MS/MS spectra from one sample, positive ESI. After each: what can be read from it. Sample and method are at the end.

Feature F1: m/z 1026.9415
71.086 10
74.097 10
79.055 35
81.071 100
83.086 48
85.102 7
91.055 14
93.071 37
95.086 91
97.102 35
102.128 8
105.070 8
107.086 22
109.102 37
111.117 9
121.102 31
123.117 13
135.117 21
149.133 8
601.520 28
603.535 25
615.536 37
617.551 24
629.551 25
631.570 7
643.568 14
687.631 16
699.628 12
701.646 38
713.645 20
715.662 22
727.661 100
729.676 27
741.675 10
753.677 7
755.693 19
Ion formula probably C66H124NO6+. RT = 722 s CE 40.
Peak formulas, by exact mass: 687.631 C45H83O4+; 631.570 C41H75O4+; 149.133 C11H17+; 135.117 C10H15+; 123.117 C9H15+; 121.102 C9H13+; 111.117 C8H15+; 109.102 C8H13+; 107.086 C8H11+; 105.070 C8H9+; 97.102 C7H13+; 95.086 C7H11+; 93.071 C7H9+; 91.055 C7H7+; 85.102 C6H13+; 83.086 C6H11+; 81.071 C6H9+; 79.055 C6H7+; 71.086 C5H11+

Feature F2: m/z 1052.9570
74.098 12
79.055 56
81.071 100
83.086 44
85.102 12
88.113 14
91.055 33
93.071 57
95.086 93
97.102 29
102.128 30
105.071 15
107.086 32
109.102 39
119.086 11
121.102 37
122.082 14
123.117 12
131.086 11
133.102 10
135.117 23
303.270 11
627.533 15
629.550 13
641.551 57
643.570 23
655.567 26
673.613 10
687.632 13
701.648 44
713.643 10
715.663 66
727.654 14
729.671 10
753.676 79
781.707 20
Ion formula probably C68H126NO6+. (p = 0.61). RT = 722 s CE 40.
Peak formulas, by exact mass: 727.654 C47H85NO4+•; 715.663 C47H87O4+; 701.648 C46H85O4+; 687.632 C45H83O4+; 643.570 C42H75O4+; 303.270 C21H35O+; 135.117 C10H15+; 133.102 C10H13+; 131.086 C10H11+; 123.117 C9H15+; 121.102 C9H13+; 119.086 C9H11+; 109.102 C8H13+; 107.086 C8H11+; 105.071 C8H9+; 97.102 C7H13+; 95.086 C7H11+; 93.071 C7H9+; 91.055 C7H7+; 85.102 C6H13+; 83.086 C6H11+; 81.071 C6H9+; 79.055 C6H7+

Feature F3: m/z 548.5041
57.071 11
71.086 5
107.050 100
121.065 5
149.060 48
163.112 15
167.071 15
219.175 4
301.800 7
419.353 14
[M+NH4]+ of C35H62O3; probably Irganox 1076, CCCCCCCCCCCCCCCCCCOC(=O)CCc1cc(C(C)(C)C)c(O)c(C(C)(C)C)c1 or a near isomer. Likely class: Fatty Acyls. (p = 0.82). RT = 723 s CE 40.
Candidates for C35H62O3 [M+NH4]+, with the chance of each: 0.82 Irganox 1076, CCCCCCCCCCCCCCCCCCOC(=O)CCc1cc(C(C)(C)C)c(O)c(C(C)(C)C)c1; 0.18 not listed
Peak formulas, by exact mass: 419.353 C27H47O3+ (C8H19N lost); 167.071 C9H11O3+; 163.112 C11H15O+; 149.060 C9H9O2+; 121.065 C8H9O+; 107.050 C7H7O+; 71.086 C5H11+; 57.071 C4H9+

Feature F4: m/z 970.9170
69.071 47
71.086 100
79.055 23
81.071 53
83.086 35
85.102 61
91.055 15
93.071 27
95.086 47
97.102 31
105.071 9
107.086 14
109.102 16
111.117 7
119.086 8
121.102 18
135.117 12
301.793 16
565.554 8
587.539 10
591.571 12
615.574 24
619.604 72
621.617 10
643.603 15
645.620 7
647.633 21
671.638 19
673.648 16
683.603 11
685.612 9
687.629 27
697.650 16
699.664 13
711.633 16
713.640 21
Ion formula probably C63H120NO5+. This ion alone may not settle the call. (p = 0.80). RT = 724 s CE 40.
Peak formulas, by exact mass: 671.638 C45H83O3+; 615.574 C41H75O3+; 135.117 C10H15+; 121.102 C9H13+; 119.086 C9H11+; 111.117 C8H15+; 109.102 C8H13+; 107.086 C8H11+; 105.071 C8H9+; 97.102 C7H13+; 95.086 C7H11+; 93.071 C7H9+; 91.055 C7H7+; 85.102 C6H13+; 83.086 C6H11+; 81.071 C6H9+; 79.055 C6H7+; 71.086 C5H11+; 69.071 C5H9+

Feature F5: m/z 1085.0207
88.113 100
Ion formula probably C70H134NO6+. (p = 0.79). RT = 724 s CE 40.

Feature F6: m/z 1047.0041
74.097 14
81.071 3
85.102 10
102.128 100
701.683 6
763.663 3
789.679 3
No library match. No confident formula. Small ions: 102.128 C6H16N+, 85.102 C6H13+, 74.097 C4H12N+. RT = 724 s CE 40.

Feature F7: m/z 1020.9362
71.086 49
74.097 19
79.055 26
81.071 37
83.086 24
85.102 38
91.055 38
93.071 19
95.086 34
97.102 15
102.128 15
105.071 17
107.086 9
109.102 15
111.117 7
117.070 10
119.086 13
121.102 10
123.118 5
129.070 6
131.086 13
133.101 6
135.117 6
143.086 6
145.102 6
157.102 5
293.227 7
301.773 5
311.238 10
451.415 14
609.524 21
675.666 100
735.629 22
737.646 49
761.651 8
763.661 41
Ion formula probably C67H122NO5+. This ion alone may not settle the call. (p = 0.58). RT = 725 s CE 40.
Peak formulas, by exact mass: 311.238 C22H31O+; 157.102 C12H13+; 145.102 C11H13+; 143.086 C11H11+; 135.117 C10H15+; 133.101 C10H13+; 131.086 C10H11+; 129.070 C10H9+; 123.118 C9H15+; 121.102 C9H13+; 119.086 C9H11+; 117.070 C9H9+; 111.117 C8H15+; 109.102 C8H13+; 107.086 C8H11+; 105.071 C8H9+; 102.128 C6H16N+; 97.102 C7H13+; 95.086 C7H11+; 93.071 C7H9+; 91.055 C7H7+; 85.102 C6H13+; 83.086 C6H11+; 81.071 C6H9+; 79.055 C6H7+; 74.097 C4H12N+; 71.086 C5H11+

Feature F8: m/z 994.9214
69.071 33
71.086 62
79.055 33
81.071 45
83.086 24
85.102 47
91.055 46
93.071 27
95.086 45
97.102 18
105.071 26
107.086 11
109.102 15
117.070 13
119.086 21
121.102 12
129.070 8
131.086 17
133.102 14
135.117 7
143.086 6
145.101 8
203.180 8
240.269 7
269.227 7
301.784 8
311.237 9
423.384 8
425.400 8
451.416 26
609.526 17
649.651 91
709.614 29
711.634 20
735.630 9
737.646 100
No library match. No confident formula. Small ions: 133.102 C10H13+, 131.086 C10H11+, 121.102 C9H13+, 119.086 C9H11+, 117.070 C9H9+, 109.102 C8H13+, 107.086 C8H11+, 105.071 C8H9+, 97.102 C7H13+, 95.086 C7H11+, 93.071 C7H9+, 91.055 C7H7+, 85.102 C6H13+, 83.086 C6H11+, 81.071 C6H9+, 79.055 C6H7+, 71.086 C5H11+, 69.071 C5H9+. RT = 725 s CE 40.

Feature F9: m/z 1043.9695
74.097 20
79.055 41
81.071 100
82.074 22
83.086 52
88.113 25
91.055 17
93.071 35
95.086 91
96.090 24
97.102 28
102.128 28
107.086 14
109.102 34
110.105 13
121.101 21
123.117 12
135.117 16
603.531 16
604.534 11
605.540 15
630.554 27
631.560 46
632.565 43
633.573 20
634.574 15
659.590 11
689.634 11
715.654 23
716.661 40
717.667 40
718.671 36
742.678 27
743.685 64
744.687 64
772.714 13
Ion formula probably C66H127N2O6+. This ion alone may not settle the call. (p = 0.85). RT = 725 s CE 40.
Peak formulas, by exact mass: 743.685 C48H89NO4+•; 717.667 C46H87NO4+•; 716.661 C46H86NO4+; 689.634 C44H83NO4+•; 659.590 C42H77NO4+•; 633.573 C40H75NO4+•; 632.565 C40H74NO4+; 605.540 C38H71NO4+•; 604.534 C38H70NO4+; 135.117 C10H15+; 123.117 C9H15+; 121.101 C9H13+; 109.102 C8H13+; 107.086 C8H11+; 102.128 C6H16N+; 97.102 C7H13+; 95.086 C7H11+; 93.071 C7H9+; 91.055 C7H7+; 88.113 C5H14N+; 83.086 C6H11+; 81.071 C6H9+; 79.055 C6H7+; 74.097 C4H12N+

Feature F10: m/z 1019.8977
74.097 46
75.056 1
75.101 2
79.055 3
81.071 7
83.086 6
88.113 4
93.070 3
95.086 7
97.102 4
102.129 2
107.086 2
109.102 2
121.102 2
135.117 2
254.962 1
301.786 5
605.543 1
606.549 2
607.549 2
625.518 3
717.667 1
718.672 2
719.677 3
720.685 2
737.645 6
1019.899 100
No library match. No confident formula. Small ions: 109.102 C8H13+, 97.102 C7H13+, 95.086 C7H11+, 93.070 C7H9+, 88.113 C5H14N+, 83.086 C6H11+, 81.071 C6H9+, 79.055 C6H7+, 74.097 C4H12N+. RT = 725 s CE 40.

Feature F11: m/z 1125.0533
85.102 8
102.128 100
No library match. No confident formula. Small ions: 102.128 C6H16N+, 85.102 C6H13+. RT = 725 s CE 40.

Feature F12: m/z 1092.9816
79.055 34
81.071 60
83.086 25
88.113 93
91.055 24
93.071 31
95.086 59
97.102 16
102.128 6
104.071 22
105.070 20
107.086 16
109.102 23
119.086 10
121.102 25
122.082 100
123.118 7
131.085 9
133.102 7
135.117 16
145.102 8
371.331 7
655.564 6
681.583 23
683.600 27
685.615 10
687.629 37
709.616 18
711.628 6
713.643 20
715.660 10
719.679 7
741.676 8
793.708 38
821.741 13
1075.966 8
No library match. No confident formula. Small ions: 145.102 C11H13+, 135.117 C10H15+, 133.102 C10H13+, 123.118 C9H15+, 122.082 C4H12NO3+, 121.102 C9H13+, 119.086 C9H11+, 109.102 C8H13+, 107.086 C8H11+, 105.070 C8H9+, 104.071 C4H10NO2+, 102.128 C6H16N+, 97.102 C7H13+, 95.086 C7H11+, 93.071 C7H9+, 91.055 C7H7+, 88.113 C5H14N+, 83.086 C6H11+, 81.071 C6H9+, 79.055 C6H7+. RT = 725 s CE 40.

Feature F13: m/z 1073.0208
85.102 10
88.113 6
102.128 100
Ion formula probably C69H134NO6+. (p = 0.66). RT = 726 s CE 40.
Peak formulas, by exact mass: 85.102 C6H13+

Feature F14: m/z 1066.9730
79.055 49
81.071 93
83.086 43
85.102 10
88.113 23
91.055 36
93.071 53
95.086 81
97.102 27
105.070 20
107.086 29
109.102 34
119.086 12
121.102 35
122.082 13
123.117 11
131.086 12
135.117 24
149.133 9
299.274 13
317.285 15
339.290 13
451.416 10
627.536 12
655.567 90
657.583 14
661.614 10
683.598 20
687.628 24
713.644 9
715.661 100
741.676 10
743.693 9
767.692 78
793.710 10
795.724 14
Ion formula probably C69H128NO6+. A better scan would help confirm this. (p = 0.83). RT = 726 s CE 40.
Peak formulas, by exact mass: 793.710 C53H93O4+; 451.416 C29H55O3+; 149.133 C11H17+; 135.117 C10H15+; 131.086 C10H11+; 123.117 C9H15+; 121.102 C9H13+; 119.086 C9H11+; 109.102 C8H13+; 107.086 C8H11+; 105.070 C8H9+; 97.102 C7H13+; 95.086 C7H11+; 93.071 C7H9+; 91.055 C7H7+; 85.102 C6H13+; 83.086 C6H11+; 81.071 C6H9+; 79.055 C6H7+

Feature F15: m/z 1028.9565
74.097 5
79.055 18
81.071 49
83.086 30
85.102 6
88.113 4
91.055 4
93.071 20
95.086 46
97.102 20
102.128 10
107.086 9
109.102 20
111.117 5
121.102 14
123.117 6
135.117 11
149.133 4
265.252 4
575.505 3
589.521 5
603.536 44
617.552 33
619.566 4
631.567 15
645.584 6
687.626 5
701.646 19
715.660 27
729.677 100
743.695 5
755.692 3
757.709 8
Ion formula probably C66H126NO6+. (p = 0.86). RT = 726 s CE 40.
Peak formulas, by exact mass: 743.695 C49H91O4+; 701.646 C46H85O4+; 645.584 C42H77O4+; 589.521 C38H69O4+; 135.117 C10H15+; 123.117 C9H15+; 121.102 C9H13+; 111.117 C8H15+; 109.102 C8H13+; 107.086 C8H11+; 97.102 C7H13+; 95.086 C7H11+; 93.071 C7H9+; 91.055 C7H7+; 85.102 C6H13+; 83.086 C6H11+; 81.071 C6H9+; 79.055 C6H7+

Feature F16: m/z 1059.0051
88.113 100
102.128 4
Ion formula probably C68H132NO6+. A better scan would help confirm this. (p = 0.70). RT = 726 s CE 40.

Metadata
Sample origin: Homo sapiens; Rickettsia parkeri
Mass spectrometer: Thermo Q Exactive HF hybrid Orbitrap
Strain: A549
Material: A549 cells
Time: 4 days
Treatment: Rickettsia parkeri infection
Title: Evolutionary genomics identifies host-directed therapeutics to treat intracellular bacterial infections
